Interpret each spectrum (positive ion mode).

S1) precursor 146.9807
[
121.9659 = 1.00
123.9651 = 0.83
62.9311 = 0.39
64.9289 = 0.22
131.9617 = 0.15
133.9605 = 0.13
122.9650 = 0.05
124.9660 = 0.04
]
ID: Likely inorganic or metal-containing ion. Estimated probability 0.80. Eluted at 592 s.

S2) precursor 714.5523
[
262.2535 = 1.00 = C18H32N+
516.4771 = 0.21
263.2561 = 0.21
534.4887 = 0.16 = C34H64NO3+
280.2633 = 0.13
575.5052 = 0.13 = C37H67O4+
250.2523 = 0.11
517.4820 = 0.08
272.2595 = 0.07 = C16H34NO2+
504.4741 = 0.07
233.2297 = 0.06
711.4298 = 0.06
518.4969 = 0.05 = C34H64NO2+
535.4921 = 0.05
696.5423 = 0.05 = C40H74NO8+ (loss of H2O)
245.2282 = 0.05 = C18H29+
697.5430 = 0.04
576.5081 = 0.04
]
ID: A weak lead: HexCer 34:2;O3, C40H75NO9, [M+H]+. Estimated probability 0.53. Eluted at 598 s.

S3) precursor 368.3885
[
368.3887 = 1.00 = precursor
144.1394 = 0.25 = C8H18NO+
145.1446 = 0.05
]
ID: The ion is C24H50NO+. Estimated probability 0.94. Eluted at 621 s.
Candidates for C24H49NO [M+H]+, with the chance of each: 0.07 N-hexadecyloctanamide, CCCCCCCCCCCCCCCCNC(=O)CCCCCCC; 0.03 N-hexadecyl-2-propylpentanamide, CCCCCCCCCCCCCCCCNC(=O)C(CCC)CCC; 0.90 none of these

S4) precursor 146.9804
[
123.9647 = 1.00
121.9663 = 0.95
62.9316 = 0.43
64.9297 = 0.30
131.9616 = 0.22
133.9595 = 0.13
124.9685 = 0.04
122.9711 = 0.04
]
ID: Likely inorganic or metal-containing ion. Estimated probability 0.80. Eluted at 624 s.

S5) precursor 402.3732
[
150.0909 = 1.00 = C9H12NO+
402.3734 = 0.83 = precursor
132.0816 = 0.13 = C9H10N+
115.9650 = 0.08
151.0981 = 0.08
117.9620 = 0.05
]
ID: C27H48NO+; most likely C27H47NO as [M+H]+. No structure assigned. A better scan would help confirm this. Estimated probability 0.72. Eluted at 632 s.
Candidates for C27H47NO [M+H]+, with the chance of each: 0.13 N-octadecyl-3-phenylpropanamide, CCCCCCCCCCCCCCCCCCNC(=O)CCc1ccccc1; 0.08 CCCCCCCCCCCCCCCCCCNC(=O)c1ccc(CC)cc1 (in silico); 0.79 none of these

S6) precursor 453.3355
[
187.0362 = 1.00 = C9H8NaO3+
453.3341 = 0.21 = precursor
188.0389 = 0.10
205.0440 = 0.05
]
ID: Ion formula probably C28H46NaO3+. This ion alone may not settle the call. Estimated probability 0.66. Eluted at 642 s.

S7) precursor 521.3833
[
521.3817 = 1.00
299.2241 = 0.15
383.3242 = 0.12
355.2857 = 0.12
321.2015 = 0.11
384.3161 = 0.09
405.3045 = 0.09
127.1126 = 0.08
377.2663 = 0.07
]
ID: Ion formula probably C29H54NaO6+. A better scan would help confirm this. Eluted at 647 s.

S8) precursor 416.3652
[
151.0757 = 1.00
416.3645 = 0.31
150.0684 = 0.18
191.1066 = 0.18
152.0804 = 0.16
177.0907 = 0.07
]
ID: Tentative formulas, best first: C24H51NO2P+ (58% of fragment height). Eluted at 652 s.

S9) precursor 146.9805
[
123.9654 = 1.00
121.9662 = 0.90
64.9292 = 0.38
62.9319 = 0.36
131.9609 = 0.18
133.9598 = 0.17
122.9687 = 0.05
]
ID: Likely inorganic or metal-containing ion. Estimated probability 0.80. Eluted at 654 s.

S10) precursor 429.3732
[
165.0907 = 1.00 = C10H13O2+
164.0864 = 0.18
205.1211 = 0.17
166.0956 = 0.15
191.1083 = 0.14 = C12H15O2+
163.1121 = 0.10 = C11H15O+
219.1366 = 0.09
233.1568 = 0.09
177.0875 = 0.09
149.0976 = 0.08 = C10H13O+
427.3053 = 0.08
136.0893 = 0.06
151.0726 = 0.04
175.1127 = 0.04 = C12H15O+
317.2542 = 0.04
]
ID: C29H49O2+; most likely C29H48O2 as [M+H]+. No structure assigned. Class: Prenol lipids. A better scan would help confirm this. Estimated probability 0.79. Eluted at 668 s.
Candidates for C29H48O2 [M+H]+, with the chance of each: 0.17 Cc1c(C)c2c(c(C)c1O)CCC(C)(C=CCC(C)CCCC(C)CCCC(C)C)O2; 0.05 Cc1c(C)c2c(c(C)c1O)CCC(C)(CCCC(C)CCCC(C)CCC1CC1C)O2; 0.04 C=C(C)C(CCC(C)CCCC(C)C)CCC1(C)CCc2c(C)c(O)c(C)c(C)c2O1; 0.03 CCCCCCCCCCCCCC=CCC1(C)CCc2c(C)c(O)c(C)c(C)c2O1; 0.71 none of these

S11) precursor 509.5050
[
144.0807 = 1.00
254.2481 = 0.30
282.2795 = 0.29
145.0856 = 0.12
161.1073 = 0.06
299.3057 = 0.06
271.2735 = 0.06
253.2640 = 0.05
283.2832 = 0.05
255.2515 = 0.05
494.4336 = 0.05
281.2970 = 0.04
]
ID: The ion is C32H65N2O2+. A better scan would help confirm this. Eluted at 670 s.

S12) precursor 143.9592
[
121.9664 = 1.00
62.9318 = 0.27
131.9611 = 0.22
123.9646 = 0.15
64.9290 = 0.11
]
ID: Likely inorganic or metal-containing ion. Estimated probability 0.80. Eluted at 684 s.

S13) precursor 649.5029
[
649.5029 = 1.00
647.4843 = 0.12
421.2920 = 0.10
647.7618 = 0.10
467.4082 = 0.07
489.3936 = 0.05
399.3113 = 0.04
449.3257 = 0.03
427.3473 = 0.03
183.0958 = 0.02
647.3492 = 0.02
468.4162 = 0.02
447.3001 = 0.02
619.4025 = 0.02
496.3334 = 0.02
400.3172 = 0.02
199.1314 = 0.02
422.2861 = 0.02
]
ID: Ion formula probably C37H70NaO7+. This ion alone may not settle the call. Eluted at 685 s.

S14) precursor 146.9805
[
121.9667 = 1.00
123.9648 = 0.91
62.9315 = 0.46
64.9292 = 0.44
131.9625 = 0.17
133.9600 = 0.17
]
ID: Likely inorganic or metal-containing ion. Estimated probability 0.80. Eluted at 688 s.

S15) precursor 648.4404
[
648.4405 = 1.00 = precursor
265.1785 = 0.11 = C14H26NaO3+
503.3736 = 0.05 = C35H51S+
383.3171 = 0.05 = C24H42NNaO+•
447.3003 = 0.04
405.3002 = 0.03 = C26H40NNaO+•
266.1783 = 0.03
197.1895 = 0.02
481.3910 = 0.02 = C30H52NNaO2+•
448.3093 = 0.02
380.2506 = 0.02
496.3289 = 0.01
183.1763 = 0.01
406.3119 = 0.01
389.2392 = 0.01 = C23H35NO2S+•
475.3003 = 0.01
632.0753 = 0.01
255.1623 = 0.01 = C17H21NO+•
]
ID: Ion formula probably C39H63NNaO3S+. A better scan would help confirm this. Estimated probability 0.60. Eluted at 688 s.

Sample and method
Source given for the study: food metagenome
MS platform: maXis
Sample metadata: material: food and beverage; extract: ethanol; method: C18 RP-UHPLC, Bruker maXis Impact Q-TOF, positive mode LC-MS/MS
Data set: Global Foodomics dataset 3500
